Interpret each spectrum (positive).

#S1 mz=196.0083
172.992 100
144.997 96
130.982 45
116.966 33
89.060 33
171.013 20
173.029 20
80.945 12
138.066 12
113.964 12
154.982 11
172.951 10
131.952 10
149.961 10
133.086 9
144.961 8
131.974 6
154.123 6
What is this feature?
Likely inorganic or metal-containing ion. Confidence 0.80. Eluted at 22 s.

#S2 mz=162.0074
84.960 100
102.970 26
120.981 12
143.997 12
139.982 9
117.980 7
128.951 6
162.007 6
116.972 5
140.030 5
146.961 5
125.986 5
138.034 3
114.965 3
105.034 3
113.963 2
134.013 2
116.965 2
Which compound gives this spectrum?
Likely inorganic or metal-containing ion. Confidence 0.80. Eluted at 24 s.

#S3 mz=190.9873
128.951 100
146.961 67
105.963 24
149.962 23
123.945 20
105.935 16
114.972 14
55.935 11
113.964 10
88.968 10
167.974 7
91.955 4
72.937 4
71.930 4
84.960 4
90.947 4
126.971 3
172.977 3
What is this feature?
Likely inorganic or metal-containing ion. Confidence 0.80. Eluted at 24 s.

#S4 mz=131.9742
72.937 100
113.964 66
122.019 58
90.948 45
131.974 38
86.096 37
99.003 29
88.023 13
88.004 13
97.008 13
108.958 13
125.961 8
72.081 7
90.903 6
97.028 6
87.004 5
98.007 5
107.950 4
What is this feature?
Probably not a sample metabolite as such: iron adduct ion, FeC2H6NO2+. Confidence 0.97. Eluted at 25 s.

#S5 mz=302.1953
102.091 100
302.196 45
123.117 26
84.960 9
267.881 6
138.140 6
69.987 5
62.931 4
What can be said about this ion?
[M+H]+ of C15H27NO5; best candidate, uncertain: CC1(C)CC(OC(=O)CCC(=O)O)CC(C)(C)N1CCO. Confidence 0.62. Eluted at 37 s.
Structure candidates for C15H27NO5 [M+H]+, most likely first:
  62% CC1(C)CC(OC(=O)CCC(=O)O)CC(C)(C)N1CCO
  5% CC1(C)CC(O)CC(C)(C)N1CCOC(=O)CCC(=O)O
  4% CCON1C(C)(C)CC(OC(=O)CCC(=O)O)CC1(C)C
  3% CC(O)N1C(C)(C)CC(OC(=O)CCC(=O)O)CC1(C)C
  26% none of these
Fragment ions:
  102.091: C5H12NO+
  123.117: C9H15+
  302.196: precursor

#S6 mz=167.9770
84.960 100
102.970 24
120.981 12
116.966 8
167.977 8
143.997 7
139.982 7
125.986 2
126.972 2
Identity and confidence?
Likely inorganic or metal-containing ion. Confidence 0.80. Eluted at 46 s.

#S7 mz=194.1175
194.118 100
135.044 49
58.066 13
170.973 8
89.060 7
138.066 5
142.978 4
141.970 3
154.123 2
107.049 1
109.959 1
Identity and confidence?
[M]+ of C11H16NO2; best candidate, uncertain: (4-carboxyphenyl)methyl-trimethylazanium, C[N+](C)(C)Cc1ccc(C(=O)O)cc1. Confidence 0.54. Eluted at 53 s.
Structure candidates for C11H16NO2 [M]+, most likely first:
  54% (4-carboxyphenyl)methyl-trimethylazanium, C[N+](C)(C)Cc1ccc(C(=O)O)cc1
  6% (3-carboxyphenyl)methyl-trimethylazanium, C[N+](C)(C)Cc1cccc(C(=O)O)c1
  40% none of these
Fragment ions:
  58.066: C3H8N+
  135.044: C8H7O2+
  194.118: precursor

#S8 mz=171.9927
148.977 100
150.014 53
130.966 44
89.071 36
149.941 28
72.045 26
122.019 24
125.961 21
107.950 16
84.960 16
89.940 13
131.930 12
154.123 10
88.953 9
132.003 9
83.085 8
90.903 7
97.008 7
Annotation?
Likely inorganic or metal-containing ion. Confidence 0.80. Eluted at 59 s.

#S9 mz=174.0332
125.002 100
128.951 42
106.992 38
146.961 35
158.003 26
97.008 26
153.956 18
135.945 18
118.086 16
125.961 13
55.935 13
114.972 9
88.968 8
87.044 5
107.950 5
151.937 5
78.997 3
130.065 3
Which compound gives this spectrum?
Unknown. Eluted at 106 s.

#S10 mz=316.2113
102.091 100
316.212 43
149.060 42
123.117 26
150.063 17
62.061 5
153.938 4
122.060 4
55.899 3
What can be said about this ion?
Ion C16H30NO5+, likely [M+H]+ of C16H29NO5; structure open. Class: Fatty Acyls. Confidence 0.86. Eluted at 118 s.
Structure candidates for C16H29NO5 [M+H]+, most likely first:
  21% COC(=O)CCC(=O)OCCN1C(C)(C)CC(O)CC1(C)C
  6% COC(=O)CCC(=O)OC1CC(C)(C)N(CCO)C(C)(C)C1 (in silico)
  73% none of these
Fragment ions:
  62.061: C2H8NO+
  102.091: C5H12NO+
  123.117: C9H15+
  149.060: C9H9O2+
  316.212: precursor

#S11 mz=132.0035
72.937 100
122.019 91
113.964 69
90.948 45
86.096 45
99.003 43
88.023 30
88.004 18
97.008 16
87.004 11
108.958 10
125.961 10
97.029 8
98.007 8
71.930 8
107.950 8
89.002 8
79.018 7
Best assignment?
Unknown. Eluted at 119 s.

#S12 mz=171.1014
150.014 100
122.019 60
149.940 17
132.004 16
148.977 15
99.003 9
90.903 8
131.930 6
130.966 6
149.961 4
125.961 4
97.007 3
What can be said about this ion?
Tentative composition C9H15O3+. This ion alone may not settle the call. Some main peaks are unassigned, so the spectrum may be mixed. Eluted at 136 s.

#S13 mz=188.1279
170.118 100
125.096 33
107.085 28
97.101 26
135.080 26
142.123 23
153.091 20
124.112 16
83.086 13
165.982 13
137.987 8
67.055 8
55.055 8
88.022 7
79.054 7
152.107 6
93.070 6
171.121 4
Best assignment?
[M+H]+ of C9H17NO3; best candidate, uncertain: 9-amino-9-oxononanoic acid, NC(=O)CCCCCCCC(=O)O. Class: Fatty Acyls. Confidence 0.52. Eluted at 153 s.
Structure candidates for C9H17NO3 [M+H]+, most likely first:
  52% 9-amino-9-oxononanoic acid, NC(=O)CCCCCCCC(=O)O
  7% 8-amino-7-oxononanoic acid, CC(N)C(=O)CCCCCC(=O)O
  5% 8-amino-2-methyl-8-oxooctanoic acid, CC(CCCCCC(N)=O)C(=O)O
  36% none of these
Fragment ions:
  55.055: C4H7+
  67.055: C5H7+
  79.054: C6H7+
  83.086: C6H11+
  93.070: C7H9+
  97.101: C7H13+
  107.085: C8H11+
  124.112: C8H14N+
  125.096: C8H13O+
  135.080: C9H11O+
  142.123: C8H16NO+
  152.107: C9H14NO+
  153.091: C9H13O2+
  170.118: C9H16NO2+

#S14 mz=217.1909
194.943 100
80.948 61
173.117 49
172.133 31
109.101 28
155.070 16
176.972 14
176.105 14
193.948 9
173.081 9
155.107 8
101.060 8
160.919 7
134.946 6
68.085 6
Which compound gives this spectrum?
Tentative composition C11H25N2O2+. This ion alone may not settle the call. Eluted at 154 s.

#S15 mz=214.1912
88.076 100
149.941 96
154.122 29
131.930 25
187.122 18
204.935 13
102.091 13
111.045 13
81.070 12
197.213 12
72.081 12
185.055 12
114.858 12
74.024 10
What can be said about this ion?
Unknown. Eluted at 157 s.

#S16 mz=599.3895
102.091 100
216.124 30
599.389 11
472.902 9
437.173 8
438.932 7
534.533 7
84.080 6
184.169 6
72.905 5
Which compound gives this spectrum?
Formula candidates: C31H55N2O9+ (61% of fragment height). Eluted at 161 s.

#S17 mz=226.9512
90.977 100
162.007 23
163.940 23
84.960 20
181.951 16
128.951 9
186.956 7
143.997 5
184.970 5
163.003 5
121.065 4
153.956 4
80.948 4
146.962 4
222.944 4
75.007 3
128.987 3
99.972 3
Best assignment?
Likely inorganic or metal-containing ion. Confidence 0.80. Eluted at 167 s.

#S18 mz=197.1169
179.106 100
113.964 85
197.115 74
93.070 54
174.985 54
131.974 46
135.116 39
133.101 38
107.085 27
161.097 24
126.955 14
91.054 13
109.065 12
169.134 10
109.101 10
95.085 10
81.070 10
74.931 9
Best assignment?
Losses from the precursor: H2O to 179.106, 2 H2O to 161.097, CH2O2 + H2O to 133.101. Eluted at 181 s.

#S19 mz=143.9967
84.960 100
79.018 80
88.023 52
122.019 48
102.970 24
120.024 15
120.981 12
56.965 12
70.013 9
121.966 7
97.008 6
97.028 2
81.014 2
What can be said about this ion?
Likely inorganic or metal-containing ion. A better scan would help confirm this. Confidence 0.78. Eluted at 181 s.

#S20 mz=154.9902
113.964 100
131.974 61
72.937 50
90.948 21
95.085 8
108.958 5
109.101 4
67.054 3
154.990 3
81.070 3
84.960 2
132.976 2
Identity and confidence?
Likely inorganic or metal-containing ion. Confidence 0.80. Eluted at 185 s.

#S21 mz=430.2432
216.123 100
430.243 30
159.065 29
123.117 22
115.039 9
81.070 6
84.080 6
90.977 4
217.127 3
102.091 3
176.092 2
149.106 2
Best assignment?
Likely COC(=O)CCC(=O)OCCN1C(C)(C)CC(OC(=O)CCC(=O)OC)CC1(C)C (C21H35NO8, [M+H]+). Class: Carboxylic acids and derivatives. Confidence 0.78. Eluted at 186 s.
Structure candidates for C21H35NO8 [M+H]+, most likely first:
  78% COC(=O)CCC(=O)OCCN1C(C)(C)CC(OC(=O)CCC(=O)OC)CC1(C)C
  22% none of these
Fragment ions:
  81.070: C6H9+
  84.080: C5H10N+ tetrahydropyridinium (piperidine type)
  115.039: C5H7O3+
  123.117: C9H15+
  159.065: C7H11O4+
  216.123: C10H18NO4+
  430.243: precursor

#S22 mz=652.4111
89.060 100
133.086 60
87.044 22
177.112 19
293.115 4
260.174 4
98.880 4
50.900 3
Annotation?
Likely HO-PEG14-OH, OCCOCCOCCOCCOCCOCCOCCOCCOCCOCCOCCOCCOCCOCCO (C28H58O15, [M+NH4]+). Class: Organooxygen compounds. Confidence 0.85. Eluted at 188 s.
Structure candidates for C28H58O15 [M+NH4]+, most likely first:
  85% HO-PEG14-OH, OCCOCCOCCOCCOCCOCCOCCOCCOCCOCCOCCOCCOCCOCCO
  15% none of these
Fragment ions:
  87.044: C4H7O2+
  89.060: C4H9O2+
  133.086: C6H13O3+
  177.112: C8H17O4+

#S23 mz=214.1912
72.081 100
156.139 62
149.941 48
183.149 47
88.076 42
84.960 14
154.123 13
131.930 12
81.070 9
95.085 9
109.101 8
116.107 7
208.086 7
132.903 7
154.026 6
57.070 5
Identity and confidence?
Losses from the precursor: CH5N to 183.149. Eluted at 197 s.

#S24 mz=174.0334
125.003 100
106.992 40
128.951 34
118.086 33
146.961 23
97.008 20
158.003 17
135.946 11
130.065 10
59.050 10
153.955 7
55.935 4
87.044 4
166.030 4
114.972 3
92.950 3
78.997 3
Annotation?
Not annotated. Eluted at 199 s.

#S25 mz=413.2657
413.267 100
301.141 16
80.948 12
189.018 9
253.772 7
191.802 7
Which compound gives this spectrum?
[M+Na]+ of C24H38O4; a weak lead is Diisooctyl phthalate, CC(C)CCCCCOC(=O)c1ccccc1C(=O)OCCCCCC(C)C or something close to it. Eluted at 211 s.

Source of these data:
Instrument: Q Exactive
Study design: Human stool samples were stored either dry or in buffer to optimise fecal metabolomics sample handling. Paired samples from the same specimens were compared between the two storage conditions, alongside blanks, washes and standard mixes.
Sample metadata: run type: blank; method: C18 RP UHPLC positive, Q Exactive
Data set: Neurogerm Core buffer-stored samples.
Accession: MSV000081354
